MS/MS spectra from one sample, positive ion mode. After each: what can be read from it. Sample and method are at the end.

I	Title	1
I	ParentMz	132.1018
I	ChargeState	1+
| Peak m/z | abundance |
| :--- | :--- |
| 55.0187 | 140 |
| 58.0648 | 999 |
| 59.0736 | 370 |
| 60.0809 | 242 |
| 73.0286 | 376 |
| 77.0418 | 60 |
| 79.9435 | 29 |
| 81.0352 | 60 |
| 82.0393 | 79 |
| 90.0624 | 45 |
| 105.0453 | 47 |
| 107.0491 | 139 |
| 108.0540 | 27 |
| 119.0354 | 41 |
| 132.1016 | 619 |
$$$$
Likely formula C6H13NO2 ([M+H]+, ion C6H14NO2+). Estimated probability 0.89. Observed at 0.7 min.
Possible structures for C6H13NO2 [M+H]+ (probability): Beta-alanine betaine, C[N+](C)(C)CCC(=O)[O-], p=0.55; not listed, p=0.45

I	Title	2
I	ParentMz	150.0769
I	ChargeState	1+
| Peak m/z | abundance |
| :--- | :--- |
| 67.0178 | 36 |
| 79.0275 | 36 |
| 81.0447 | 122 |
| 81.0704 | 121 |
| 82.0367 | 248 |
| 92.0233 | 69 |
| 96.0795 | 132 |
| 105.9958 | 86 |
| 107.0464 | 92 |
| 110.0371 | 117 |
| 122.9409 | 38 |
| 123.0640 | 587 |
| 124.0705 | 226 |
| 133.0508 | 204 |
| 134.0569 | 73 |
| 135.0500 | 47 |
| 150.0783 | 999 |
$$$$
Likely formula C6H7N5 ([M+H]+, ion C6H8N5+). Much of the strong signal is not assigned to this ion. Observed at 0.7 min.

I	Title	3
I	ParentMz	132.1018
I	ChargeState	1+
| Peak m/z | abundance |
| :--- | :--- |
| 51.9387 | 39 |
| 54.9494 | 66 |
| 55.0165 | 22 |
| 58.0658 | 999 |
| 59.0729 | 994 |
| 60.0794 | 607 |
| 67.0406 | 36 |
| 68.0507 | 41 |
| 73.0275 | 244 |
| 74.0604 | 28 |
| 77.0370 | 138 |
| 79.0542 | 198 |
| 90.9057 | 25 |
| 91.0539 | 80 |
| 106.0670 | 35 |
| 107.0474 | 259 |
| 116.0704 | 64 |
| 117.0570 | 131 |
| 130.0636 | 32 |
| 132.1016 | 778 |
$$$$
Likely formula C6H13NO2 ([M+H]+, ion C6H14NO2+). Estimated probability 0.89. Observed at 0.7 min.
Possible structures for C6H13NO2 [M+H]+ (probability): Beta-alanine betaine, C[N+](C)(C)CCC(=O)[O-], p=0.55; not listed, p=0.45

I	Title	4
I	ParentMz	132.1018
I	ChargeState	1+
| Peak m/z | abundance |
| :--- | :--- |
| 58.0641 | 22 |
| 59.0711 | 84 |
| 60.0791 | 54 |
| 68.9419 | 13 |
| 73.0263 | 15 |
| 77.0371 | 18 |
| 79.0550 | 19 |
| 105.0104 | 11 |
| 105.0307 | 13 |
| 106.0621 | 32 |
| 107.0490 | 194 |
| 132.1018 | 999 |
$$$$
The ion is C6H14NO2+. A better scan would help confirm this. Observed at 0.8 min.

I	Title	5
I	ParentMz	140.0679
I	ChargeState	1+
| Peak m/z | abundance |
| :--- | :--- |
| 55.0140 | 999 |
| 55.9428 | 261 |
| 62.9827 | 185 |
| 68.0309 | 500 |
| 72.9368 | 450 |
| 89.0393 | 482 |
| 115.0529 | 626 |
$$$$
Tentative composition C5H11NNaO2+. A better scan would help confirm this. Much of the strong signal is not assigned to this ion. Observed at 0.8 min.

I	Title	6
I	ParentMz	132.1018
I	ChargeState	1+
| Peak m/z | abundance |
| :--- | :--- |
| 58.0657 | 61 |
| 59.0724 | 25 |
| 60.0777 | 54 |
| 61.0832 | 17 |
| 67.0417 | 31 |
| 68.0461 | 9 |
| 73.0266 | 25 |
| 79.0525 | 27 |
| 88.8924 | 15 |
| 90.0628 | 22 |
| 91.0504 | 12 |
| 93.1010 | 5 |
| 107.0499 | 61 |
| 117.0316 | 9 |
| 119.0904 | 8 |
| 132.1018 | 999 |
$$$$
The ion is C6H14NO2+. A better scan would help confirm this. Observed at 0.8 min.

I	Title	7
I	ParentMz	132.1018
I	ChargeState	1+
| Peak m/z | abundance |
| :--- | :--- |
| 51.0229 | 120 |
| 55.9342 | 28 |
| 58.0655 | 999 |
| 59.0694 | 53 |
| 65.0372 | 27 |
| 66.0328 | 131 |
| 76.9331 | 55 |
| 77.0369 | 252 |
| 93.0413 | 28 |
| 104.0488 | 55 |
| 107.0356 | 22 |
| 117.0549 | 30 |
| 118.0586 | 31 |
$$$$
Likely formula C6H13NO2 ([M+H]+, ion C6H14NO2+). Estimated probability 0.86. Observed at 0.8 min.
Possible structures for C6H13NO2 [M+H]+ (probability): Alanine betaine, CC(C(=O)[O-])[N+](C)(C)C, p=0.10; not listed, p=0.90

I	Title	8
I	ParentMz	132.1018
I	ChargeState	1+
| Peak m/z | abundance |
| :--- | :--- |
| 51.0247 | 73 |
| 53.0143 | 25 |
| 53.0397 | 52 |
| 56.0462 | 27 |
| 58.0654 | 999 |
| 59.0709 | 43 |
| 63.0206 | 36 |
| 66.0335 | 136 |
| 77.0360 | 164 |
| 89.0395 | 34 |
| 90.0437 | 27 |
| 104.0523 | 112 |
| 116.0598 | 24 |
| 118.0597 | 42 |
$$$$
The ion is C6H14NO2+. A better scan would help confirm this. Estimated probability 0.97. Observed at 0.9 min.

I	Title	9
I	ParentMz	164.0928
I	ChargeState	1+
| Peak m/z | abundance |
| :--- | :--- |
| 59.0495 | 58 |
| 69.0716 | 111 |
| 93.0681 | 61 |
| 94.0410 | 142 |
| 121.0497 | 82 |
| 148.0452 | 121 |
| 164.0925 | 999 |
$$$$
[M+H]+ of C7H9N5; best candidate, uncertain: 6-dimethylaminopurine, CN(C)c1ncnc2nc[nH]c12. Observed at 0.9 min.

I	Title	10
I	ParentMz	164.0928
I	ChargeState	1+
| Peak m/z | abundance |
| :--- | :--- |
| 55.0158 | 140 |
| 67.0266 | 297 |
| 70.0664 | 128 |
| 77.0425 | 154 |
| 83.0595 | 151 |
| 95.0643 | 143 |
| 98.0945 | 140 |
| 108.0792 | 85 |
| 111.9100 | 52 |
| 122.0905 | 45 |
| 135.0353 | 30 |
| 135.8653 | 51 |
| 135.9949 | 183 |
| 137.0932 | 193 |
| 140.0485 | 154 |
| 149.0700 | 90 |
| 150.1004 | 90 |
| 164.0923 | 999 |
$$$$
The ion is C7H10N5+. A better scan would help confirm this. Observed at 0.9 min.

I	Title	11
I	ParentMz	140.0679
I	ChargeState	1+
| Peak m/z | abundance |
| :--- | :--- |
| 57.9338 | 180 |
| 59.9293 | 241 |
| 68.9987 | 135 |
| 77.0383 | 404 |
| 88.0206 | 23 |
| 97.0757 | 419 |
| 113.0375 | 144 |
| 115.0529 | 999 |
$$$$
Tentative composition C5H11NNaO2+. A better scan would help confirm this. Much of the strong signal is not assigned to this ion. Observed at 1.0 min.

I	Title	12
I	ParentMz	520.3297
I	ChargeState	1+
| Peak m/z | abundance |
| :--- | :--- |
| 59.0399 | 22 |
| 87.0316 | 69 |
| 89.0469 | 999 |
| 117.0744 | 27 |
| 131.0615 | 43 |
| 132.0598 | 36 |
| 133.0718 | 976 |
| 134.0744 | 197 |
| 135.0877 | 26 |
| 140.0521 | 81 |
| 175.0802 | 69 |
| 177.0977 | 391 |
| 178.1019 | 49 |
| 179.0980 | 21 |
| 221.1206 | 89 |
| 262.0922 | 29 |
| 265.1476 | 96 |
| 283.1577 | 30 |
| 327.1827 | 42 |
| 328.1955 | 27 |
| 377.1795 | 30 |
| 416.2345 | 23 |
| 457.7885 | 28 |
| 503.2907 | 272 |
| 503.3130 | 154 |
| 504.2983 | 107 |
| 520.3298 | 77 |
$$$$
The ion is C22H50NO12+. A better scan would help confirm this. Estimated probability 0.98. Observed at 1.1 min.

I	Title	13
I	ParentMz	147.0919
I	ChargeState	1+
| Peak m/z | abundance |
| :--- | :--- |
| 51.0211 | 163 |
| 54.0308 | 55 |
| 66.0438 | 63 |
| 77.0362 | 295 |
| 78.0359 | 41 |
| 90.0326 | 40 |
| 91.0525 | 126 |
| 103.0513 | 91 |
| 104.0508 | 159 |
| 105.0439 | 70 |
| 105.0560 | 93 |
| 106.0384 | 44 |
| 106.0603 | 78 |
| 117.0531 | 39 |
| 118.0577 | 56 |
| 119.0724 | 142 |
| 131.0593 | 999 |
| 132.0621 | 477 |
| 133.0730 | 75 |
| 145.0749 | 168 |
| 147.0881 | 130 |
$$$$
[M+H]+ of C9H10N2, probably Dimethylbenzimidazole, Cc1cc2nc[nH]c2cc1C. Likely class: Benzimidazoles. Estimated probability 0.79. Observed at 1.1 min.
Possible structures for C9H10N2 [M+H]+ (probability): Dimethylbenzimidazole, Cc1cc2nc[nH]c2cc1C, p=0.79; not listed, p=0.21

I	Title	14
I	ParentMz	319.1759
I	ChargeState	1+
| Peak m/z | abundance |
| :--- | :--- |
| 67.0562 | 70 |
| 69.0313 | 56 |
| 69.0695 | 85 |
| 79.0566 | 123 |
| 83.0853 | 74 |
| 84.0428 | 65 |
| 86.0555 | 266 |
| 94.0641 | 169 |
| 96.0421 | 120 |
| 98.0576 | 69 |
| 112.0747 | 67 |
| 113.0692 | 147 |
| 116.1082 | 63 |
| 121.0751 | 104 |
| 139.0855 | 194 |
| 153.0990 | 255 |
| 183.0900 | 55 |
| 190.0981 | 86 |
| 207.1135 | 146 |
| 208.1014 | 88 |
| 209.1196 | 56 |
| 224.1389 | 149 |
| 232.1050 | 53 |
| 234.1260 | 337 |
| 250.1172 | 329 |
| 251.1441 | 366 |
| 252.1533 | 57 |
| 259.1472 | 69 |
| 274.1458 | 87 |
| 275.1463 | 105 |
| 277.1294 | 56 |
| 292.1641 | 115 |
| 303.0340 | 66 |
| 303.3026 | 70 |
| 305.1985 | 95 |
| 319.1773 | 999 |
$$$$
Tentative composition C16H23N4O3+. Estimated probability 0.60. Observed at 1.1 min.
Possible structures for C16H24N4O4 [M+H-H2O]+ (probability): [C-]#[N+]C(C)CC(=O)NCC1CCC(NC(=O)CC(C)[N+]#[C-])C(O)O1, p=0.30; not listed, p=0.70

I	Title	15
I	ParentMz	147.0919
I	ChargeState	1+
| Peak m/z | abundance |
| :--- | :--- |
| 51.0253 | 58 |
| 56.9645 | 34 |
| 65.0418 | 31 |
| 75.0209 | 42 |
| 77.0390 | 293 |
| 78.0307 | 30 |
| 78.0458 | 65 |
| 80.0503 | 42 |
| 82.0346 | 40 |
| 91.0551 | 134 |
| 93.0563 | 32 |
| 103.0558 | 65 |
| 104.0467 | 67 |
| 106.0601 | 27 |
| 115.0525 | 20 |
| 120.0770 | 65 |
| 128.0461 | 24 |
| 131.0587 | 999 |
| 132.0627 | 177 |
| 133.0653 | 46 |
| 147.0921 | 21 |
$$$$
[M+H]+ of C9H10N2, probably Dimethylbenzimidazole, Cc1cc2nc[nH]c2cc1C. Likely class: Benzimidazoles. Estimated probability 0.81. Observed at 1.2 min.
Possible structures for C9H10N2 [M+H]+ (probability): Dimethylbenzimidazole, Cc1cc2nc[nH]c2cc1C, p=0.81; not listed, p=0.19

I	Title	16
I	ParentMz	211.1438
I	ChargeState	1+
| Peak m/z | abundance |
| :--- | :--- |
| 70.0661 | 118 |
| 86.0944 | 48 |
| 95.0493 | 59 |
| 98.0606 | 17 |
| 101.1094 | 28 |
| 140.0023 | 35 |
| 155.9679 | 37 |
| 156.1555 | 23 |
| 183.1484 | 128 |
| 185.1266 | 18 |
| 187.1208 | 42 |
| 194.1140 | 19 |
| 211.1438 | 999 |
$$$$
[M+H]+ of C11H18N2O2; a weak lead is Cyclo(proline-leucine), CC(C)CC1NC(=O)C2CCCN2C1=O or something close to it. Likely class: Carboxylic acids and derivatives. Estimated probability 0.63. Observed at 1.2 min.
Possible structures for C11H18N2O2 [M+H]+ (probability): Cyclo(proline-leucine), CC(C)CC1NC(=O)C2CCCN2C1=O, p=0.43; not listed, p=0.57

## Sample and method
Organism: Antarctic bacteria
Instrument: Agilent QTOF
Sample metadata: treatment: untreated control; medium: SCA
Project: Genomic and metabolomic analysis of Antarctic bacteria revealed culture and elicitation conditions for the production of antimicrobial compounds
